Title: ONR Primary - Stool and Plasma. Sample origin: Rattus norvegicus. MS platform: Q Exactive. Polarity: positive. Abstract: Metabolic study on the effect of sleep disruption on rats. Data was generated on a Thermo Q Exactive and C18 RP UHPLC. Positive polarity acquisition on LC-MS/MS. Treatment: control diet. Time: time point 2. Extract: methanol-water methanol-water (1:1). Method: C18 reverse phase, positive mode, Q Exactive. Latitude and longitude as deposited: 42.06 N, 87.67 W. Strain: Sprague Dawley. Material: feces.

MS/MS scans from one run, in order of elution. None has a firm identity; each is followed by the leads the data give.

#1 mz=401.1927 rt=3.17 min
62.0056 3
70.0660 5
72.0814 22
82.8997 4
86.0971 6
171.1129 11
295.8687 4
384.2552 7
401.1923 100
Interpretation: By mass alone: 171.1129 C8H15N2O2+, 86.0971 C5H12N+, 72.0814 C4H10N+.

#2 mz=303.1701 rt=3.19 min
124.0758 22 C7H10NO+ loss of C10H13NO2
138.0909 5 C8H12NO+ loss of C9H11NO2
145.1011 8 C11H13+ loss of C6H10N2O3
163.1116 6 C11H15O+ loss of C6H8N2O2
173.0959 4 C12H13O+ loss of C5H10N2O2
180.1018 100 C10H14NO2+ loss of C7H9NO
181.1053 17
191.1064 10 C12H15O2+ loss of C5H8N2O
209.1173 9 C12H17O3+ loss of C5H6N2
287.1308 5
Interpretation: Ion formula probably C17H23N2O3+. (p = 0.53)

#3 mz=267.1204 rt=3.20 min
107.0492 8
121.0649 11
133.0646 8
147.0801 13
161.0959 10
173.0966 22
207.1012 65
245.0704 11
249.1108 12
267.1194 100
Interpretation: Tentative formulas, best first: C12H20NaO5+, score 0.33. Losses from the precursor: H2O to 249.1108.

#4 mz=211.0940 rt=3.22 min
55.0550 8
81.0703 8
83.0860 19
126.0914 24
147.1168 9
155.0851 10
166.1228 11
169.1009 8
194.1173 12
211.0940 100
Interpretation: Ion formula probably C9H16NaO4+.

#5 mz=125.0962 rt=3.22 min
55.0186 15 C3H3O+ loss of C5H10
55.0550 79 C4H7+ loss of C4H6O
67.0549 16 C5H7+ loss of C3H6O
69.0705 19 C5H9+ loss of C3H4O
79.0548 21 C6H7+ loss of C2H6O
81.0704 41 C6H9+ loss of C2H4O
84.9602 57
97.1015 39 C7H13+ loss of CO
107.0858 20 C8H11+ loss of H2O
125.0962 100 C8H13O+ precursor
Interpretation: C8H13O+; most likely C8H12O as [M+H]+. No structure assigned. (p = 0.79)

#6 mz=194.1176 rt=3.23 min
58.0658 15 C3H8N+ loss of C8H8O2
91.0545 4 C7H7+ loss of C4H9NO2
133.1010 6 C10H13+ loss of CH3NO2
135.0440 53 C8H7O2+ loss of C3H9N
135.0805 15 C9H11O+ loss of C2H5NO
138.1274 5 C9H16N+ loss of C2O2
147.1171 8
149.0958 5 C10H13O+ loss of CH3NO
175.1120 8
194.1172 100 C11H16NO2+ precursor
Interpretation: Composition C11H16NO2+; not identified further. A better scan would help confirm this. (p = 0.94).
Chance of each structure for C11H16NO2 [M]+: (4-carboxyphenyl)methyl-trimethylazanium, C[N+](C)(C)Cc1ccc(C(=O)O)cc1 17% | not listed 83%

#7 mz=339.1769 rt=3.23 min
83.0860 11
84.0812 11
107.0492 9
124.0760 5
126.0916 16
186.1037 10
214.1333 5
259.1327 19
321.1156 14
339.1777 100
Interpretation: By mass alone: 126.0916 C7H12NO+, 124.0760 C7H10NO+, 107.0492 C7H7O+, 84.0812 C5H10N+, 83.0860 C6H11+.

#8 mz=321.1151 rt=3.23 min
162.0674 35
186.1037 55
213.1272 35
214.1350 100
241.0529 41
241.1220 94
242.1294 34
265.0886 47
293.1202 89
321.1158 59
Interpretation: Tentative formulas, best first: C17H21O4S+, score 0.57. Assuming C17H21O4S+: assigned ions: 293.1202 C16H21O3S+, 265.0886 C14H17O3S+, 241.1220 C16H17O2+, 241.0529 C11H13O4S+, 213.1272 C15H17O+. Losses from the precursor: CO to 293.1202.

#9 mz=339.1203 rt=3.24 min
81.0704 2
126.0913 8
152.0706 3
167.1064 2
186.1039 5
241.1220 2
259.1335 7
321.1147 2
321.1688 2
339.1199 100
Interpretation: By mass alone: 152.0706 C8H10NO2+, 126.0913 C7H12NO+, 81.0704 C6H9+.

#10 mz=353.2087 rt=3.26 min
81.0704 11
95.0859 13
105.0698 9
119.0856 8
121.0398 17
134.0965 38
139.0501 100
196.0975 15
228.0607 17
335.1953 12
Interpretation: By mass alone: 139.0501 C6H7N2O2+, 134.0965 C9H12N+, 119.0856 C9H11+, 105.0698 C8H9+, 95.0859 C7H11+, 81.0704 C6H9+.

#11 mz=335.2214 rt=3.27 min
95.0858 48 C7H11+
150.0912 45
166.0858 49
210.1125 100
253.1947 63 C19H25+ loss of CH6O4
271.2056 92 C19H27O+ loss of CH2O2 + H2O
289.2156 62 C19H29O2+ loss of CH2O2
299.2012 48 C20H27O2+ loss of 2 H2O
317.2108 57 C20H29O3+ loss of H2O
335.2236 75 C20H31O4+ precursor
Interpretation: Composition C20H31O4+; not identified further. (p = 1.00).
Chance of each structure for C20H30O4 [M+H]+: C=CC1(C)CC(O)C2(CCC3C(C)(C(=O)O)CCCC3(C)C2=O)C1 10% | not listed 90%

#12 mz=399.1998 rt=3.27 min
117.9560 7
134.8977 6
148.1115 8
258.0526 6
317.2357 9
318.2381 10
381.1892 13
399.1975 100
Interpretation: Ion formula probably C18H32NaO8+. Another ion of the same compound would help confirm this.

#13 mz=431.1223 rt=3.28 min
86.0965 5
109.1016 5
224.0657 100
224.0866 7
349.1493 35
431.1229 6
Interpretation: Tentative formulas, best first: C16H23N4O8S+, score 0.15. By mass alone: 109.1016 C8H13+, 86.0965 C5H12N+.

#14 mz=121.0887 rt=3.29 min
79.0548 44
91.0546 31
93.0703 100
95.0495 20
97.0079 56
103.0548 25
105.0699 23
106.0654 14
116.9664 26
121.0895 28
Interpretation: By mass alone: 106.0654 C7H8N+, 105.0699 C8H9+, 93.0703 C7H9+, 91.0546 C7H7+, 79.0548 C6H7+.

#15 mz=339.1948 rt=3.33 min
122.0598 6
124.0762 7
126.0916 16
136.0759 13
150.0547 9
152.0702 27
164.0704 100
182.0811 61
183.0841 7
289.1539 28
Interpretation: By mass alone: 136.0759 C8H10NO+, 126.0916 C7H12NO+, 124.0762 C7H10NO+, 122.0598 C7H8NO+.
